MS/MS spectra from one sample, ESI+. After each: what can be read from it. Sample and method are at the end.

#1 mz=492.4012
95.0846 32 C7H11+
107.0856 47 C8H11+
109.1015 31 C8H13+
121.1018 54
123.1168 39
125.0962 30 C8H13O+
133.1030 48
135.1172 70
145.1016 35 C11H13+
147.1165 79
149.1318 57
159.1162 29
161.1332 46
165.1272 52 C11H17O+
173.1322 33 C13H17+
175.1496 66
189.1641 32 C14H21+
199.1465 27
201.1655 41
203.1794 28
215.1788 27 C16H23+
275.2343 36
405.3493 33
423.3606 74
439.3602 31
441.3712 100
457.3654 43 C30H49O3+ (loss of H2O + NH3)
492.4011 32 C30H54NO4+ (precursor)
Result: C30H54NO4+; most likely C30H50O4 as [M+NH4]+. No structure assigned. Estimated probability 0.87. Eluted at 537 s.

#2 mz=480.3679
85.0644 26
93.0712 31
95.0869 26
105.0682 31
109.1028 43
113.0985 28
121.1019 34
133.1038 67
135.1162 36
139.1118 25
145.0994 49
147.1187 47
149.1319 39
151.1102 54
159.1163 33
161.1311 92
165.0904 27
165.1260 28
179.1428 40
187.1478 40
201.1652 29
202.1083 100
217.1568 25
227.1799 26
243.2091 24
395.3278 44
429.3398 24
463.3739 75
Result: Best ion formula, uncertain: C28H50NO5+. Eluted at 539 s.

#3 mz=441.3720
95.0858 10 C7H11+
97.0650 9 C6H9O+
109.1012 13 C8H13+
121.1005 8
123.1157 11
125.0950 7
133.1001 6
135.1160 9
137.1327 13 C10H17+
147.1157 7
149.1327 7
161.1308 7
163.1484 9
175.1450 6
177.1632 8 C13H21+
189.1626 12
191.1801 25 C14H23+
203.1793 13
205.1948 6 C15H25+
207.1727 11
211.1699 8 C13H23O2+
217.1957 11 C16H25+
327.3041 22 C24H39+ (loss of C6H10O2)
345.3137 8 C24H41O+ (loss of C6H8O)
405.3493 6
423.3600 28
424.3669 8
441.3723 100 C30H49O2+ (precursor)
Result: Composition C30H49O2+; not identified further. Estimated probability 1.00. Eluted at 545 s.

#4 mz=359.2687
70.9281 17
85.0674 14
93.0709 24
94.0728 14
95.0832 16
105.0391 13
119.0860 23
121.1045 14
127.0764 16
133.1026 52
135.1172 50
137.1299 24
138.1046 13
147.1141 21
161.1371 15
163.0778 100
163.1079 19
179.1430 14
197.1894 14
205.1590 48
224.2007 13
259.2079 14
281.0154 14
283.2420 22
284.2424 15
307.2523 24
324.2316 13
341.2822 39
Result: Best ion formula, uncertain: C22H35N2O2+. Eluted at 547 s.

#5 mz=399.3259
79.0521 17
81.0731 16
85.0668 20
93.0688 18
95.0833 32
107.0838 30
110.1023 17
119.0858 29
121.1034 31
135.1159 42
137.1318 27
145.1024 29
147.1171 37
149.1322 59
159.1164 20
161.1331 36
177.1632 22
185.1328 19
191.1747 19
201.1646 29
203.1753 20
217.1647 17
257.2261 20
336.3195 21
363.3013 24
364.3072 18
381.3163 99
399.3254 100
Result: Composition C27H43O2+; not identified further. Eluted at 548 s.

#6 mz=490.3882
105.0720 8
107.0848 7 C8H11+
117.0902 12 C6H13O2+
125.0937 9
133.1028 11
135.1174 14
147.1160 11
165.0880 9
165.1276 9 C11H17O+
175.1334 10 C9H19O3+
175.1493 10
177.1624 10
189.1631 8 C14H21+
191.1781 20
195.1005 9
203.1786 10
233.1767 9
237.1103 13
397.3091 100 C27H41O2+ (loss of C3H11NO2)
398.3109 9
421.3474 10
429.3337 51
437.3398 32 C30H45O2+ (loss of 2 H2O + NH3)
439.3583 15
455.3488 32
473.3608 42 C30H49O4+ (loss of NH3)
474.3728 7
490.3902 51 C30H52NO4+ (precursor)
Result: Best ion formula, uncertain: C30H52NO4+. Estimated probability 0.84. Eluted at 550 s.
Possible structures for C30H48O4 [M+NH4]+ (probability): CC(C)(O)C1C2CC3(CCC4(C)C(CCC5C6(C)CCC(O)C(C)(C)C6CCC54C)C13)C(=O)O2 0.06; CC(C1OC(C)(C)C(O)C1O)C1CCC2(C)C3=CCC4C(C)(C)C(=O)CCC4(C)C3CCC12C 0.05; none of these 0.89

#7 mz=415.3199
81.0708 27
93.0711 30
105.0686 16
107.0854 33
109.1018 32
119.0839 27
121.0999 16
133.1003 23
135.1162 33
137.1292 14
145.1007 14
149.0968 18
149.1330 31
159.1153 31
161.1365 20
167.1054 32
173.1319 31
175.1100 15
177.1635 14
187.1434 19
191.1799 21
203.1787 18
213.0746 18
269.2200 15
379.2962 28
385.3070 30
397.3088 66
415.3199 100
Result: Composition C27H43O3+; not identified further. Eluted at 553 s.

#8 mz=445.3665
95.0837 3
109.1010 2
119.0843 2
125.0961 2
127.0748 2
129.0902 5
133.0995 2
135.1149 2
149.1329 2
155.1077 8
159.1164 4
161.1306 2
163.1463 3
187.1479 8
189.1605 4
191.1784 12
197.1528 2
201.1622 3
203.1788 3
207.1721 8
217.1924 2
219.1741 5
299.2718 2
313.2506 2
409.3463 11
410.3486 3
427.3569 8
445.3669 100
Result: Composition C29H49O3+; not identified further. Eluted at 555 s.

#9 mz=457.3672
95.0860 13 C7H11+
107.0851 14 C8H11+
109.1019 15 C8H13+
121.1018 12
125.0958 10 C8H13O+
135.1155 18
145.1009 8 C11H13+
147.1158 12
149.1310 13
159.1157 9
161.1317 11
173.1315 9 C13H17+
175.1471 23
177.1631 12 C13H21+
187.1496 9
193.1582 8 C13H21O+
201.1629 8 C15H21+
203.1813 10
205.1586 9 C14H21O+
209.1171 19 C12H17O3+
215.1776 8
226.1421 11
268.1522 43
269.1514 9
421.3474 19 C30H45O+ (loss of 2 H2O)
439.3562 87 C30H47O2+ (loss of H2O)
440.3582 22
457.3663 100 C30H49O3+ (precursor)
Result: C30H49O3+; most likely C30H48O3 as [M+H]+. No structure assigned. Estimated probability 0.86. Eluted at 555 s.

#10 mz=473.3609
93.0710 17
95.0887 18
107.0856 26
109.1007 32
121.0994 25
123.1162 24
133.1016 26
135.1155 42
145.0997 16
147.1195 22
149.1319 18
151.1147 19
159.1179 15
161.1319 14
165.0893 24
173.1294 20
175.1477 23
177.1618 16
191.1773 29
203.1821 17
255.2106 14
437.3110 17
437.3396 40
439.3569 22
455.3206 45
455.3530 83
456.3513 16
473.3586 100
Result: Neutral losses: 2 H2O to 437.3396. Low-mass fragments fit 109.1007 C8H13+, 107.0856 C8H11+. No confident formula. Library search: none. Eluted at 556 s.

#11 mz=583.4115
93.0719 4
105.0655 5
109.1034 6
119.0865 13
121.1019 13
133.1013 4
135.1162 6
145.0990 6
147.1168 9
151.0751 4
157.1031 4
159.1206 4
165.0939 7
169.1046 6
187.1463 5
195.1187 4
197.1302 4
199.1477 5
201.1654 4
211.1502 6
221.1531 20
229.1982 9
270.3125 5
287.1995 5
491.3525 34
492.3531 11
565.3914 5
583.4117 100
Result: Best ion formula, uncertain: C40H55O3+. This scan alone may not settle the call. Eluted at 557 s.

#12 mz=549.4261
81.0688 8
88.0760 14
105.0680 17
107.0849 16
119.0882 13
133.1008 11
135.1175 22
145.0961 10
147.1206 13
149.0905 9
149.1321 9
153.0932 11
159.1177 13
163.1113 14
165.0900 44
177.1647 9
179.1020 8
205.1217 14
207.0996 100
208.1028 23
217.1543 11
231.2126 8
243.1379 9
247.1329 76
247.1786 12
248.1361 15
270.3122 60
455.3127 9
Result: Low-mass fragments fit 107.0849 C8H11+, 88.0760 C4H10NO+. No confident formula. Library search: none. Eluted at 558 s.

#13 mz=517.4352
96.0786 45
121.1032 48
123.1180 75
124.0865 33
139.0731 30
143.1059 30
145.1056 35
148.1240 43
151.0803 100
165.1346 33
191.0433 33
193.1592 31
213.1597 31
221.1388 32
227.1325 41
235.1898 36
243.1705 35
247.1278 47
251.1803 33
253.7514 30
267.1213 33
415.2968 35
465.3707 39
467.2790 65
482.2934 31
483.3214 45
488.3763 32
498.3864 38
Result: Composition C32H57N2O3+; not identified further. Another ion of the same compound would help confirm this. Eluted at 558 s.

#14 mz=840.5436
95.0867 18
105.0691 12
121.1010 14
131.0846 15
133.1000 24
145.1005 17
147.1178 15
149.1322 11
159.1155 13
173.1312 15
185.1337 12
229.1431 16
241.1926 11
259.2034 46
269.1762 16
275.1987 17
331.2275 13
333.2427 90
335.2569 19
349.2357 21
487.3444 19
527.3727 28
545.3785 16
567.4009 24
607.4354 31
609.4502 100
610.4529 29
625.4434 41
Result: Low-mass fragments fit 145.1005 C11H13+, 105.0691 C8H9+. No confident formula. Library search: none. Eluted at 560 s.

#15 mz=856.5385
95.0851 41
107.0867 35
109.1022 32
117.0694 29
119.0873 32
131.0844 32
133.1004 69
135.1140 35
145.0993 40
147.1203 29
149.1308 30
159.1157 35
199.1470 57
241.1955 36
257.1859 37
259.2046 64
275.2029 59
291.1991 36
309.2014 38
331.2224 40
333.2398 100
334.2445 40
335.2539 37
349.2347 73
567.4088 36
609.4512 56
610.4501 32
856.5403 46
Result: Low-mass fragments fit 117.0694 C9H9+, 95.0851 C7H11+. No confident formula. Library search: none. Eluted at 560 s.

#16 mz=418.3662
85.0657 8 C5H9O+
95.0832 3
109.1002 7 C8H13+
121.0994 11
133.0996 7
135.1171 33
147.1183 5
149.1301 13
161.1321 9
163.1467 5
173.1365 3
175.1452 10
177.1699 4
179.1439 4 C12H19O+
191.1812 21
193.1579 9 C13H21O+
203.1785 9
231.2112 3
243.2108 3
257.2199 3
365.3176 14
366.3214 4
383.3293 100 C27H43O+ (loss of H2O + NH3)
384.3342 22
401.2820 3
401.3402 38 C27H45O2+ (loss of NH3)
402.3399 5
418.3618 18
Result: C27H48NO2+; most likely C27H44O2 as [M+NH4]+. No structure assigned. Class: Steroids and steroid derivatives. This scan alone may not settle the call. Estimated probability 0.90. Eluted at 561 s.
Possible structures for C27H44O2 [M+NH4]+ (probability): CC(CCC1OC1(C)C)C1CCC2C3CCC4CC(=O)CCC4(C)C3CCC12C 0.06; 24-oxocholesterol (LMST01010133), CC(C)C(=O)CCC(C)C1CCC2C3CC=C4CC(O)CCC4(C)C3CCC12C 0.06; CC(C)CCC1OC2CC3C4CCC5CC(=O)CCC5(C)C4CCC3(C)C2C1C 0.03; none of these 0.85

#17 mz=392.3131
81.0183 9
93.0705 8 C7H9+
94.0253 8
105.0697 7 C8H9+
109.1000 9
119.0847 7 C9H11+
121.1010 8
131.0856 7 C10H11+
133.0992 8
135.1199 8
145.1006 14 C11H13+
149.0218 6
157.1006 14 C12H13+
159.1169 12
164.1038 7 C8H15NNaO+
171.1168 6 C13H15+
173.1300 6
175.1476 6
178.1210 6 C9H17NNaO+
187.1484 11 C14H19+
211.1497 7
221.1734 20
236.1622 16 C12H23NNaO2+ (loss of C10H20O)
250.1752 15
262.1763 42
374.3041 18 C22H41NNaO2+ (loss of H2O)
375.2691 16
392.3131 100 C22H43NNaO3+ (precursor)
Result: C22H43NNaO3+; most likely C22H43NO3 as [M+Na]+. No structure assigned. Another ion of the same compound would help confirm this. Estimated probability 0.79. Eluted at 565 s.

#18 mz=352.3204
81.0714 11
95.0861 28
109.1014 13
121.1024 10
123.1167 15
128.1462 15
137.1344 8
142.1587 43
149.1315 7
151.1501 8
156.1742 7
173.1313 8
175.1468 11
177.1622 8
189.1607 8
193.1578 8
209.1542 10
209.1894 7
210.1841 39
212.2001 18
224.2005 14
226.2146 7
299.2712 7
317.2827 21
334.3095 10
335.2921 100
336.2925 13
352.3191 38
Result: Composition C22H42NO2+; not identified further. This scan alone may not settle the call. Eluted at 566 s.

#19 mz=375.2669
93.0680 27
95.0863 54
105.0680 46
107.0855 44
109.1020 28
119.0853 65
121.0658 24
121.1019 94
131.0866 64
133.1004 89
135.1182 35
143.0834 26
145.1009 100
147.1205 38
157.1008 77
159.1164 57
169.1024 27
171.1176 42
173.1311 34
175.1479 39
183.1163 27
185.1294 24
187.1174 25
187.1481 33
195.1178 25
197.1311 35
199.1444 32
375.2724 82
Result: Low-mass fragments fit 157.1008 C12H13+, 145.1009 C11H13+, 119.0853 C9H11+, 107.0855 C8H11+. No confident formula. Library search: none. Eluted at 566 s.

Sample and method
Source given for the study: eudicotyledons
Mass spectrometer: Maxis II q-TOF
Preparation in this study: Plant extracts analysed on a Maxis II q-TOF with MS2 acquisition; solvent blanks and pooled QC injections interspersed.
Study: Various plant parts
Tags: Euphorbia, LC-MS
